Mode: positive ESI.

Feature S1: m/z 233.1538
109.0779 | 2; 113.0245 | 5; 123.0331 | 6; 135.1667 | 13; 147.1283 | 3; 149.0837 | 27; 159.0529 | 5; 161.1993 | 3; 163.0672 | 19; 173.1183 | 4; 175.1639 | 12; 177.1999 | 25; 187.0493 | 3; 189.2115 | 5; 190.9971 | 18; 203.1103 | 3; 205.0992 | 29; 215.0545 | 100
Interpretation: Ion formula C15H21O2+; adduct and structure open. This scan alone may not settle the call. Much of the strong signal is not assigned to this ion. Eluted at 10.7 min.

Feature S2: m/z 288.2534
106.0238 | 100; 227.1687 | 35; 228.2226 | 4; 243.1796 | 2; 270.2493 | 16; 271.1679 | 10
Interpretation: Tentative composition C16H34NO3+. Much of the strong signal is not assigned to this ion. Eluted at 10.8 min.

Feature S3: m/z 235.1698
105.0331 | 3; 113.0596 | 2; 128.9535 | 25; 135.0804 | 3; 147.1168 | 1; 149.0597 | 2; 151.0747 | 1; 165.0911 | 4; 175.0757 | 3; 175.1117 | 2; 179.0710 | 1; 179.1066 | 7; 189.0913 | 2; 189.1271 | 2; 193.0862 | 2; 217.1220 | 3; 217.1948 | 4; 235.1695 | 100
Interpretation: Tentative composition C15H23O2+. Eluted at 10.8 min.

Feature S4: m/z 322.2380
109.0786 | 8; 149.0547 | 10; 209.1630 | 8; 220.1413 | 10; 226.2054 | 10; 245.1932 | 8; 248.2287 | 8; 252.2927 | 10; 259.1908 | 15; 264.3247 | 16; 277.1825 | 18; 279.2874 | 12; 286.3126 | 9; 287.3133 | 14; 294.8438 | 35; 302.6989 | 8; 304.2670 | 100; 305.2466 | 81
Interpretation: Tentative composition C19H32NO3+. This scan alone may not settle the call. Much of the strong signal is not assigned to this ion. Eluted at 10.8 min.

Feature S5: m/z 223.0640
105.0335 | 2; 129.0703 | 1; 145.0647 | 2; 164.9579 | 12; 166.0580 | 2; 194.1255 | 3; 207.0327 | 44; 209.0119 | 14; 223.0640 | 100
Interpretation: Reads as siloxane background ion. Eluted at 10.9 min.

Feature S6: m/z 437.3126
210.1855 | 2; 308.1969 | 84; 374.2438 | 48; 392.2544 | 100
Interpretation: Tentative composition C23H41N4O4+. Eluted at 11.0 min.
Peaks:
308.1969: C16H26N3O3+ loss of C7H15NO
374.2438: C21H32N3O3+ loss of C2H9NO
392.2544: C21H34N3O4+ loss of C2H7N

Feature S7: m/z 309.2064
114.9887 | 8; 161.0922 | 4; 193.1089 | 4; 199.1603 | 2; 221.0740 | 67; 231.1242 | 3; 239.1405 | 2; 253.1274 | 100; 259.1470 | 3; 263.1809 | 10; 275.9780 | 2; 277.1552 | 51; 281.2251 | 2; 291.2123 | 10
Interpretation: Ion formula C18H29O4+; adduct and structure open. This scan alone may not settle the call. Much of the strong signal is not assigned to this ion. Eluted at 11.1 min.

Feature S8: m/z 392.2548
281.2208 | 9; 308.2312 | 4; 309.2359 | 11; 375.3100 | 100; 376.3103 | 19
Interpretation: Ion formula C21H34N3O4+; adduct and structure open. This scan alone may not settle the call. Much of the strong signal is not assigned to this ion. Eluted at 11.1 min.

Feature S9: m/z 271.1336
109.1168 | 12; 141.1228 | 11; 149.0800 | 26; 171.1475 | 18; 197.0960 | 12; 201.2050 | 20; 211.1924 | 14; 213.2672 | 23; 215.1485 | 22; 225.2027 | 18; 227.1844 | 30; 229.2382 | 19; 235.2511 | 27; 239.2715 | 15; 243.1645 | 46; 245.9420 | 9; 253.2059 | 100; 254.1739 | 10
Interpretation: Ion formula C17H19O3+; adduct and structure open. This scan alone may not settle the call. Much of the strong signal is not assigned to this ion. Eluted at 11.1 min.

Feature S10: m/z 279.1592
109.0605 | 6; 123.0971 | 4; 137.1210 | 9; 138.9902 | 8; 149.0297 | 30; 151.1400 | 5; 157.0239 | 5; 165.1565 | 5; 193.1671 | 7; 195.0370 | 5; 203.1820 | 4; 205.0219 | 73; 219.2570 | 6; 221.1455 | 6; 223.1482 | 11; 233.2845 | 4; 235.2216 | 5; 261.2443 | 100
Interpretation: Ion formula C16H23O4+; adduct and structure open. This scan alone may not settle the call. Much of the strong signal is not assigned to this ion. Eluted at 11.2 min.

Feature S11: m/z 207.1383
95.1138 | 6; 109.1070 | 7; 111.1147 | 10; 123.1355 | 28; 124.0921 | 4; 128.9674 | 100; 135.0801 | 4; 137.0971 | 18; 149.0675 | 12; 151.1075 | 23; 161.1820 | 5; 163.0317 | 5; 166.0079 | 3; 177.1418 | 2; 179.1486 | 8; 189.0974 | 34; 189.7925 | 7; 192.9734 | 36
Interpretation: Tentative composition C13H19O2+. This scan alone may not settle the call. Much of the strong signal is not assigned to this ion. Eluted at 11.4 min.

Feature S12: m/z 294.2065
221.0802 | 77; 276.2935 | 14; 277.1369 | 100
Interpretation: Tentative composition C17H28NO3+. Much of the strong signal is not assigned to this ion. Eluted at 11.5 min.

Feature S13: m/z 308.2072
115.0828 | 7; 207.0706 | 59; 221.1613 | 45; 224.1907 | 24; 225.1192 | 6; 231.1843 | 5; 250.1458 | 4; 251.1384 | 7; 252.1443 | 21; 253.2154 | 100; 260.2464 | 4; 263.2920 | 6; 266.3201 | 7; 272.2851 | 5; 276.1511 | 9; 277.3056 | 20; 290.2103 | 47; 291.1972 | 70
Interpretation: Tentative composition C14H30NO6+. Another ion of the same compound would help confirm this. Much of the strong signal is not assigned to this ion. Eluted at 11.5 min.

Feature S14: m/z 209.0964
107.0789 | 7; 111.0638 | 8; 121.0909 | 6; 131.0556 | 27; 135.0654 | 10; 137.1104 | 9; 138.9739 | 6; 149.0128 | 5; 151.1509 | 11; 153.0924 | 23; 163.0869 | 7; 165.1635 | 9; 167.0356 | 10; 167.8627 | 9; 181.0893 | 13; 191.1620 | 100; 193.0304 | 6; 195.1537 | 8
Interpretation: No confident formula. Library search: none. Eluted at 11.6 min.

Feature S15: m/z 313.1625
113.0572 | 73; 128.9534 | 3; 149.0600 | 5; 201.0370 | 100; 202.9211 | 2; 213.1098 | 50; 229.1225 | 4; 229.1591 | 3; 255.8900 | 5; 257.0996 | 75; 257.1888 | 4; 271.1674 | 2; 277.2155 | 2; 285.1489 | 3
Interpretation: C14H26NaO6+; most likely C14H26O6 as [M+Na]+. No structure assigned. Eluted at 11.6 min.
Ranked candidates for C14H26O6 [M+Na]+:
0.14 CC(C)(C)OC(=O)OCCCCOC(=O)OC(C)(C)C (in silico)
0.86 other
Peaks:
113.0572: C4H10NaO2+
149.0600: C9H9O2+ loss of C5H17NaO4
201.0370: C6H10NaO6+ loss of C8H16
213.1098: C9H18NaO4+ loss of C5H8O2
257.0996: C10H18NaO6+ loss of C4H8

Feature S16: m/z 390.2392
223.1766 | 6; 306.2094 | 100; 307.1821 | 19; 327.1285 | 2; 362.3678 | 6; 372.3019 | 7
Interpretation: Tentative composition C21H32N3O4+. This scan alone may not settle the call. Eluted at 11.7 min.

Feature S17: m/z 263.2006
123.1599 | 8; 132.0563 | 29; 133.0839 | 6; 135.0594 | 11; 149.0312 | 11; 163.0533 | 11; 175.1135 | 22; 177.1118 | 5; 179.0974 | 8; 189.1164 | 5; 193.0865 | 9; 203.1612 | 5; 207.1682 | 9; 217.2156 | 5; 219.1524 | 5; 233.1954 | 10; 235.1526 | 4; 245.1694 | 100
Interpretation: Tentative composition C17H27O2+. This scan alone may not settle the call. Much of the strong signal is not assigned to this ion. Eluted at 11.7 min.

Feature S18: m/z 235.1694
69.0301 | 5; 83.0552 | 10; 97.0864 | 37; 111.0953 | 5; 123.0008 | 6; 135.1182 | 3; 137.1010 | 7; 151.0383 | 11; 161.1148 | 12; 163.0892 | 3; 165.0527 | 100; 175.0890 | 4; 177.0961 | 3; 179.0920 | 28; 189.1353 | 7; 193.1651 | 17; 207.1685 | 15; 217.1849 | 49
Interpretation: Ion formula C15H23O2+; adduct and structure open. This scan alone may not settle the call. Much of the strong signal is not assigned to this ion. Eluted at 11.8 min.

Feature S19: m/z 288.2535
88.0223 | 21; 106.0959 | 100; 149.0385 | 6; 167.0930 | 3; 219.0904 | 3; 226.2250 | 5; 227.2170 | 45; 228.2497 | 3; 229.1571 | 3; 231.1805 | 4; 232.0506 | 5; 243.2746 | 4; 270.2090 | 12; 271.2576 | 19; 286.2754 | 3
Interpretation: Tentative composition C16H34NO3+. Much of the strong signal is not assigned to this ion. Eluted at 11.9 min.

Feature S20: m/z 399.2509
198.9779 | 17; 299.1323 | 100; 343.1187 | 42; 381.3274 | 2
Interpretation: Ion formula C18H40O7P+; adduct and structure open. This scan alone may not settle the call. Much of the strong signal is not assigned to this ion. Eluted at 11.9 min.

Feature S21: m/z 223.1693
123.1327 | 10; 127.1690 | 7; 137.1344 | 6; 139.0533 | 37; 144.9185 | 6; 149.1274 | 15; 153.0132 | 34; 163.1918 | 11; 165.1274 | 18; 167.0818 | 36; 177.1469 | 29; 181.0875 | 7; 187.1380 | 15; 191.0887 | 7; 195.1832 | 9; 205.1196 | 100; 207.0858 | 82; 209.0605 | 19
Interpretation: Ion formula C14H23O2+; adduct and structure open. This scan alone may not settle the call. Much of the strong signal is not assigned to this ion. Eluted at 11.9 min.

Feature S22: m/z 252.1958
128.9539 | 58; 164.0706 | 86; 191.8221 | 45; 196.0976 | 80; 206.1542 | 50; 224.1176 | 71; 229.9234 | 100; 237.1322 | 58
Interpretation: Tentative composition C15H26NO2+. Eluted at 12.0 min.

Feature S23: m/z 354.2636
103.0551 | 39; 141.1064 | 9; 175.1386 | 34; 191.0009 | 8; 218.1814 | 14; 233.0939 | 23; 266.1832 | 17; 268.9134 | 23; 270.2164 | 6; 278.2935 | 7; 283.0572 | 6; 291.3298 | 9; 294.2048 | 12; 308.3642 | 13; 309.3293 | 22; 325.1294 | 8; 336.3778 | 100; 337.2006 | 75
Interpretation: Tentative composition C20H36NO4+. Much of the strong signal is not assigned to this ion. Eluted at 12.0 min.

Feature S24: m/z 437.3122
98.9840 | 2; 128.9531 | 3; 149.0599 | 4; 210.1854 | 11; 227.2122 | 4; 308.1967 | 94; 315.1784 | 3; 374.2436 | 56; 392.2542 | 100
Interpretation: Tentative composition C23H41N4O4+. Eluted at 12.1 min.
Peaks:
210.1854: C13H24NO+
227.2122: C13H27N2O+
308.1967: C16H26N3O3+ loss of C7H15NO
374.2436: C21H32N3O3+ loss of C2H9NO
392.2542: C21H34N3O4+ loss of C2H7N

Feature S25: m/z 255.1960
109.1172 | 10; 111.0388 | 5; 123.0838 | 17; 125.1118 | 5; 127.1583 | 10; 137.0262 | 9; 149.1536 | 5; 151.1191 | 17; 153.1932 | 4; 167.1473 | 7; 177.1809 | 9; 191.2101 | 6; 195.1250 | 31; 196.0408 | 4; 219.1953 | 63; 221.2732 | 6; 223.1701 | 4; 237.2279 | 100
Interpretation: Ion formula C15H27O3+; adduct and structure open. This scan alone may not settle the call. Much of the strong signal is not assigned to this ion. Eluted at 12.1 min.

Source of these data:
Organism: Homo sapiens
Instrument: LTQ Orbitrap Velos
Time: 36 h
Treatment: mock infection (no virus)
Method: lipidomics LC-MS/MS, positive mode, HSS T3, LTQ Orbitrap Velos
Material: primary lung fibroblasts
Study: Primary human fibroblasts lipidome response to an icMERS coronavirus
